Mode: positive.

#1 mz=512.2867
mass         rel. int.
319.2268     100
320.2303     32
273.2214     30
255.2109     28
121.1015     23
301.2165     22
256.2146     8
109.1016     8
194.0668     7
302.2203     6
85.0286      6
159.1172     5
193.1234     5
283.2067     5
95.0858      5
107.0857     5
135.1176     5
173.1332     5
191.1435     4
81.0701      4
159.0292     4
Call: C26H42NO9+; most likely C26H38O9 as [M+NH4]+. No structure assigned. Confidence 0.88. Eluted at 4.2 min.
Assigned peaks: 319.2268 = C20H31O3+ | 301.2165 = C20H29O2+ | 283.2067 = C20H27O+ | 273.2214 = C19H29O+ | 255.2109 = C19H27+ | 194.0668 = C6H12NO6+ | 193.1234 = C12H17O2+ | 191.1435 = C13H19O+ | 173.1332 = C13H17+ | 159.1172 = C12H15+ | 159.0292 = C6H7O5+ | 135.1176 = C10H15+ | 121.1015 = C9H13+ | 109.1016 = C8H13+ | 107.0857 = C8H11+ | 95.0858 = C7H11+ | 85.0286 = C4H5O2+ | 81.0701 = C6H9+

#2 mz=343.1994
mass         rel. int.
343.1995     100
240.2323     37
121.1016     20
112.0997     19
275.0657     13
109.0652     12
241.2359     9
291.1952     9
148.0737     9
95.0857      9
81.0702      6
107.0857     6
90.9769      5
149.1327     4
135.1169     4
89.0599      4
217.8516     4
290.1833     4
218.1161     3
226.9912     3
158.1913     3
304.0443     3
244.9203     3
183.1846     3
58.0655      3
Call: C18H28N2NaO3+; most likely C18H28N2O3 as [M+Na]+. No structure assigned. Another ion of the same compound would help confirm this. Confidence 0.80. Eluted at 4.2 min.
Assigned peaks: 343.1995 = C18H28N2NaO3+ precursor | 291.1952 = C18H27O3+ (loss of HN2Na) | 218.1161 = C11H17NNaO2+ | 158.1913 = C10H24N+ | 149.1327 = C11H17+ | 148.0737 = C7H11NNaO+ | 135.1169 = C10H15+ | 121.1016 = C9H13+ | 109.0652 = C7H9O+ | 107.0857 = C8H11+ | 95.0857 = C7H11+ | 81.0702 = C6H9+ | 58.0655 = C3H8N+

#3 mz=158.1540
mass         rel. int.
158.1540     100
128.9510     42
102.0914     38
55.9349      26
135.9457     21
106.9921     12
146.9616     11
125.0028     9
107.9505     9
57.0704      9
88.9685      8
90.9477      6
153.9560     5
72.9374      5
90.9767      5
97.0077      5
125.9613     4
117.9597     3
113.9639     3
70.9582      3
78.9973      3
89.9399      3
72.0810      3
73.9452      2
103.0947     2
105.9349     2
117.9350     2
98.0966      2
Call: C9H20NO+; most likely C9H19NO as [M+H]+. No structure assigned. Eluted at 4.1 min.

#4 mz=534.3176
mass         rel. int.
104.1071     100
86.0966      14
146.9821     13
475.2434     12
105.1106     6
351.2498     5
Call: A weak lead: LPC 16:0;O, C24H50NO8P, [M+Na]+. Confidence 0.97. Eluted at 4.1 min.
Assigned peaks: 475.2434 = C21H41NaO8P+ (loss of C3H9N) | 146.9821 = C2H5NaO4P+ | 104.1071 = C5H14NO+ | 86.0966 = C5H12N+

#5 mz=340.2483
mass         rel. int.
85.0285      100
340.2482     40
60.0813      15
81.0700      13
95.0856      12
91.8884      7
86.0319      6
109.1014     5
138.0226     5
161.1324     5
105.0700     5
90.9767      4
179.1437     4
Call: Probably CAR 12:2, C19H33NO4, as [M+H]+. Confidence 0.78. Eluted at 4.1 min.
Assigned peaks: 340.2482 = C19H34NO4+ precursor | 179.1437 = C12H19O+ | 161.1324 = C12H17+ | 109.1014 = C8H13+ | 105.0700 = C8H9+ | 95.0856 = C7H11+ | 85.0285 = C4H5O2+ | 81.0700 = C6H9+ | 60.0813 = C3H10N+

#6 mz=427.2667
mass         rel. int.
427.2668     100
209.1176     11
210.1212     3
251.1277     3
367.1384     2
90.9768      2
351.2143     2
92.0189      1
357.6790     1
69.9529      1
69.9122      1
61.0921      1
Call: Composition C21H40NaO7+; not identified further. Another ion of the same compound would help confirm this. Eluted at 4.1 min.

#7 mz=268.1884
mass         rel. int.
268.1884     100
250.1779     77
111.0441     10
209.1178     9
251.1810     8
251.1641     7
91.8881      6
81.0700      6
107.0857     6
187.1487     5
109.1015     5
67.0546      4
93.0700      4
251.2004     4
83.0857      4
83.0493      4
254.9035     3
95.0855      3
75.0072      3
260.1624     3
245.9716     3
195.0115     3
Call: Candidate ion formulas, none certain: C13H27NNaO3+ 0.17. Precursor loses H2O to 250.1779. By mass alone: 67.0546 C5H7+. Eluted at 4.1 min.

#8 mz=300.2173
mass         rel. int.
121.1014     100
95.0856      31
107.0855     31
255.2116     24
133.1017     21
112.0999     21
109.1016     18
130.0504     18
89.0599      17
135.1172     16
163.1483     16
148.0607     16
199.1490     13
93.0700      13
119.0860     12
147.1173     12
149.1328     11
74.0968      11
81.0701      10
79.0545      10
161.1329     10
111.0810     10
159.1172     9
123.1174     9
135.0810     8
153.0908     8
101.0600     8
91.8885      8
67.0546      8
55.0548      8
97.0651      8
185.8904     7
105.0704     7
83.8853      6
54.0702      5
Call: Tentative composition C16H30NO4+. Confidence 0.74. Eluted at 4.2 min.
Assigned peaks: 199.1490 = C15H19+ | 163.1483 = C12H19+ | 161.1329 = C12H17+ | 159.1172 = C12H15+ | 153.0908 = C9H13O2+ | 149.1328 = C11H17+ | 148.0607 = C5H10NO4+ | 147.1173 = C11H15+ | 135.1172 = C10H15+ | 135.0810 = C9H11O+ | 133.1017 = C10H13+ | 130.0504 = C5H8NO3+ | 123.1174 = C9H15+ | 121.1014 = C9H13+ | 119.0860 = C9H11+ | 111.0810 = C7H11O+ | 109.1016 = C8H13+ | 107.0855 = C8H11+ | 105.0704 = C8H9+ | 101.0600 = C5H9O2+ | 97.0651 = C6H9O+ | 95.0856 = C7H11+ | 93.0700 = C7H9+ | 81.0701 = C6H9+ | 79.0545 = C6H7+ | 74.0968 = C4H12N+ | 67.0546 = C5H7+ | 55.0548 = C4H7+

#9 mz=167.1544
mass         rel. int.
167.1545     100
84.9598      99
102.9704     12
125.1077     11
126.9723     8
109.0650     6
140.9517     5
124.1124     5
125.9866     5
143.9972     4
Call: Tentative composition C10H19N2+. The call may need more than this one scan. Eluted at 4.2 min.

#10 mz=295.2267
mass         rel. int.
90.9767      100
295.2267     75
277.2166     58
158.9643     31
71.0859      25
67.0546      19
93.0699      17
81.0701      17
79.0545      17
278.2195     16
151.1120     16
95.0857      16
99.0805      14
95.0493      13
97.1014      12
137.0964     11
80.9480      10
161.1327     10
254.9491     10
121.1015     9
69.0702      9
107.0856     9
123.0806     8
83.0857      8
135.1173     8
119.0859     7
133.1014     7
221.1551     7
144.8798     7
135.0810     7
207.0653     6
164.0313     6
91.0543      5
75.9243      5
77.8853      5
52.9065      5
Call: C18H31O3+; most likely C18H30O3 as [M+H]+. No structure assigned. Confidence 0.80. Eluted at 4.1 min.
Assigned peaks: 295.2267 = C18H31O3+ precursor | 277.2166 = C18H29O2+ (loss of H2O) | 161.1327 = C12H17+ | 151.1120 = C10H15O+ | 137.0964 = C9H13O+ | 135.1173 = C10H15+ | 135.0810 = C9H11O+ | 133.1014 = C10H13+ | 123.0806 = C8H11O+ | 121.1015 = C9H13+ | 119.0859 = C9H11+ | 107.0856 = C8H11+ | 99.0805 = C6H11O+ | 97.1014 = C7H13+ | 95.0857 = C7H11+ | 95.0493 = C6H7O+ | 93.0699 = C7H9+ | 91.0543 = C7H7+ | 83.0857 = C6H11+ | 81.0701 = C6H9+ | 79.0545 = C6H7+ | 71.0859 = C5H11+ | 69.0702 = C5H9+ | 67.0546 = C5H7+

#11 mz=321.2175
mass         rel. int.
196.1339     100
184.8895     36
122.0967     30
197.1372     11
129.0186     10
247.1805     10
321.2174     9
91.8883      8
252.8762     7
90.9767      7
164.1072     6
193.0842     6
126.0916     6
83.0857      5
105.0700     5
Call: By mass alone: 164.1072 C10H14NO+, 126.0916 C7H12NO+, 122.0967 C8H12N+. Eluted at 4.2 min.

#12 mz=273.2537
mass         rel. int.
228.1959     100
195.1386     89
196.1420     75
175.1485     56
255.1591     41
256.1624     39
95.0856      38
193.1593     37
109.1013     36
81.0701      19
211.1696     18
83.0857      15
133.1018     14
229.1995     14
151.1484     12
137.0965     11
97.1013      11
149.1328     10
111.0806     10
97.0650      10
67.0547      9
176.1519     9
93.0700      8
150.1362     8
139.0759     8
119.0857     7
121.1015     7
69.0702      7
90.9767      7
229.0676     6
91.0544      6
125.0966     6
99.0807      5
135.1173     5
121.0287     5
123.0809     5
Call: Tentative composition C15H33N2O2+. The call may need more than this one scan. Much of the strong signal is not assigned to this ion. Eluted at 4.2 min.

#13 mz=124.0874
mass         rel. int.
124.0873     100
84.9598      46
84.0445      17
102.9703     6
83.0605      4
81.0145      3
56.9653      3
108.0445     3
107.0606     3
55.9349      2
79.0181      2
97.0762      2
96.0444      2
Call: Tentative composition C6H10N3+. The call may need more than this one scan. Eluted at 4.2 min.

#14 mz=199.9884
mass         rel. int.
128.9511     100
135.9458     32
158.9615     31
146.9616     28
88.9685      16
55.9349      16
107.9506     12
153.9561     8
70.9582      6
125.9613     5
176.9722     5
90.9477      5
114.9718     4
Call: Reads as inorganic or metal-containing ion. Confidence 0.80. Eluted at 4.2 min.

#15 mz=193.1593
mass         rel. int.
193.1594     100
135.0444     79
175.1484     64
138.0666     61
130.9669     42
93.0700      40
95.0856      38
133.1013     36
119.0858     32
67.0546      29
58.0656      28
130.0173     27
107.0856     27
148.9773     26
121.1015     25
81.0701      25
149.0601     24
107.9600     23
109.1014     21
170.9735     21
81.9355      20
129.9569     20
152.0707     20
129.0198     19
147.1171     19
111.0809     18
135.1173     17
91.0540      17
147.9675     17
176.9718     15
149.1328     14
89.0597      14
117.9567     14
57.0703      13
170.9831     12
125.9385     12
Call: Composition C13H21O+; not identified further. Possibly formed in the source. Eluted at 4.1 min.

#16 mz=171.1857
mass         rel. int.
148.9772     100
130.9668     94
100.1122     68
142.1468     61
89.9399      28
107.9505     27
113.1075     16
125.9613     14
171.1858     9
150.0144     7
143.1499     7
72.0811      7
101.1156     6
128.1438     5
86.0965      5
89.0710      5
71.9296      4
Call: C10H23N2+; most likely C10H22N2 as [M+H]+. No structure assigned. Much of the strong signal is not assigned to this ion. Eluted at 4.2 min.

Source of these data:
Organism or sample type: Homo sapiens
Instrument: Q Exactive
Study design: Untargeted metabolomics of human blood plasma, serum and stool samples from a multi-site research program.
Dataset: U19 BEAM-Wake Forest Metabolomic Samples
Tags: Serum, Plasma, Fecal
